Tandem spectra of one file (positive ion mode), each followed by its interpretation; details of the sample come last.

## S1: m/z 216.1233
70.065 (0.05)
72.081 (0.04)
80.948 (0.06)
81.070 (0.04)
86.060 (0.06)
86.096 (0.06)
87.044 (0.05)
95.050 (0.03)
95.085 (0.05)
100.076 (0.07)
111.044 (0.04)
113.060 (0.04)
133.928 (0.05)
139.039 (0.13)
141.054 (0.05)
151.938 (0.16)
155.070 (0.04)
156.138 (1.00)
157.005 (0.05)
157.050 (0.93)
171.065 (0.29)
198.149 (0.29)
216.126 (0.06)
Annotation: Losses from the precursor: C2H7N to 171.065, C3H9N to 157.050. Main product ions: 171.065 C8H11O4+, 157.050 C7H9O4+, 139.039 C7H7O3+, 100.076 C5H10NO+, 86.096 C5H12N+, 86.060 C4H8NO+. Best ion formula, uncertain: C10H18NO4+. Elutes at 105 s.

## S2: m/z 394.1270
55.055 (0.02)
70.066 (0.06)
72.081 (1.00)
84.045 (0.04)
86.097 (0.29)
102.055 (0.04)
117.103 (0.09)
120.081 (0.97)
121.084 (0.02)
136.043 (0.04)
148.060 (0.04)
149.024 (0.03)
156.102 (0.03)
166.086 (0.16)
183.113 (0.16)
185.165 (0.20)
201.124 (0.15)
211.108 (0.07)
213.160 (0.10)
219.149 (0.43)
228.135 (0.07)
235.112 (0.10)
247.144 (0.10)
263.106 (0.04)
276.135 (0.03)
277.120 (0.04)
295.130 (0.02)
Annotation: Low-mass fragments fit 120.081 C8H10N+, 117.103 C5H13N2O+, 86.097 C5H12N+, 72.081 C4H10N+, 70.066 C4H8N+. Commonly read as 120.081 (phenylalanine immonium), 86.097 (leucine or isoleucine immonium), though other structures fit. Formula candidates: C14H24N3O8S+ (96% of fragment height). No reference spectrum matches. Elutes at 109 s.

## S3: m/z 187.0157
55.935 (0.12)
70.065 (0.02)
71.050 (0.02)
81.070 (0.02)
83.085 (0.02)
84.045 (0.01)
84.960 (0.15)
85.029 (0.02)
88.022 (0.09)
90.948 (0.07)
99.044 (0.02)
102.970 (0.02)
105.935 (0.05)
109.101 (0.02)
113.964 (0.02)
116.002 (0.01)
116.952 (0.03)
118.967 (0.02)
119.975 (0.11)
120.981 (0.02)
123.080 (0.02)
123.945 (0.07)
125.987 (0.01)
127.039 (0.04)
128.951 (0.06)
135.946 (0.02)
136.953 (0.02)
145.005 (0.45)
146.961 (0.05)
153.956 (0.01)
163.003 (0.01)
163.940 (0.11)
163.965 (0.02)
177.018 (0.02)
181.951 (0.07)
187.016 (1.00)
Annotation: Reads as inorganic or metal-containing ion. Elutes at 112 s.

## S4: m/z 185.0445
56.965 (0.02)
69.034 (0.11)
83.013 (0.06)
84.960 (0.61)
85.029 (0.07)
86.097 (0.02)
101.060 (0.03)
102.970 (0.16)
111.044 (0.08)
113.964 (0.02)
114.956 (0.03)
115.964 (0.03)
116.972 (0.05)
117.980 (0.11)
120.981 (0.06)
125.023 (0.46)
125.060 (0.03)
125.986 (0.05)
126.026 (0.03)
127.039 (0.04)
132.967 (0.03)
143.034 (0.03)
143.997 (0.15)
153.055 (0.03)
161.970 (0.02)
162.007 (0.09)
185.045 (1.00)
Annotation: Losses from the precursor: C2H4O2 to 125.023, C2H2O3 to 111.044. Fragments: 125.023 C6H5O3+, 111.044 C6H7O2+, 69.034 C4H5O+. Ion C8H9O5+, likely [M+H]+ of C8H8O5; structure open. Elutes at 125 s.

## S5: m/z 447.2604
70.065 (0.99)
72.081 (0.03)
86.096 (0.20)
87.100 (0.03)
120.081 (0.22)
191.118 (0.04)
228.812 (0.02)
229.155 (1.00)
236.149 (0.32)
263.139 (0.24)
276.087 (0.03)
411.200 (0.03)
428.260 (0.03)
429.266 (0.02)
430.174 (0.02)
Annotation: Ion C23H35N4O5+, likely [M+H]+ of C23H34N4O5; structure open. Likely class: Polypeptides. Elutes at 129 s.

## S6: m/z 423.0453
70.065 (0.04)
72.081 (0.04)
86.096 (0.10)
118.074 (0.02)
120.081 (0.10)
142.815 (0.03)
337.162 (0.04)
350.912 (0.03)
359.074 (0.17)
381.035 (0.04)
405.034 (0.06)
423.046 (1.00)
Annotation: Losses from the precursor: H2O to 405.034, C2H2O to 381.035. Low-mass fragments fit 120.081 C8H10N+, 86.096 C5H12N+, 72.081 C4H10N+, 70.065 C4H8N+. Commonly read as 120.081 (phenylalanine immonium), 86.096 (leucine or isoleucine immonium), 70.065 (proline immonium), though other structures fit. Formula candidates: C19H21BrClN2O2+ (79% of fragment height). Top candidate: [M+H]+ of C19H20BrClN2O2. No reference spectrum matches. Elutes at 134 s.

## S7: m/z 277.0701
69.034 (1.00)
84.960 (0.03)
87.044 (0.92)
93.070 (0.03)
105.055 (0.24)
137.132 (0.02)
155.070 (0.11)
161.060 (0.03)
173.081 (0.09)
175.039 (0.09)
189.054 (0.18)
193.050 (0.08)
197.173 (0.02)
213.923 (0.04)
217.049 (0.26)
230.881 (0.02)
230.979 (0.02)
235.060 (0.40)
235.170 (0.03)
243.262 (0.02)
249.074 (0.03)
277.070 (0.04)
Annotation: Losses from the precursor: C2H2O to 235.060, C2H4O2 to 217.049. Peaks explained: 235.060 C12H11O5+, 87.044 C4H7O2+, 69.034 C4H5O+. Best ion formula, uncertain: C14H13O6+. Elutes at 134 s.

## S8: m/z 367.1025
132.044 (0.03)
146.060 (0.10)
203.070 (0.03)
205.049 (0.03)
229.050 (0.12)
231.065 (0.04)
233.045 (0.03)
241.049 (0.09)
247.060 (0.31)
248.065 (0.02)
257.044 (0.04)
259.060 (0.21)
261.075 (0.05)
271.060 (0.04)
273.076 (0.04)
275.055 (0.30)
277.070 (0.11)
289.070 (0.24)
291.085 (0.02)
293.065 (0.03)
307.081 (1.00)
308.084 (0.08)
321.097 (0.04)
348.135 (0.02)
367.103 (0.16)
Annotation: Losses from the precursor: C2H4O2 to 307.081. Ion C17H19O9+, likely [M+H]+ of C17H18O9; structure open. Elutes at 135 s.

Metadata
Source given for the study: environmental samples
Instrument: Q Exactive
Preparation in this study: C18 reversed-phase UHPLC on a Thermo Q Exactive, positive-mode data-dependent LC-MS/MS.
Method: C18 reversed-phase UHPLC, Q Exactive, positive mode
Title: EMP 500 Metabolomics
Accession: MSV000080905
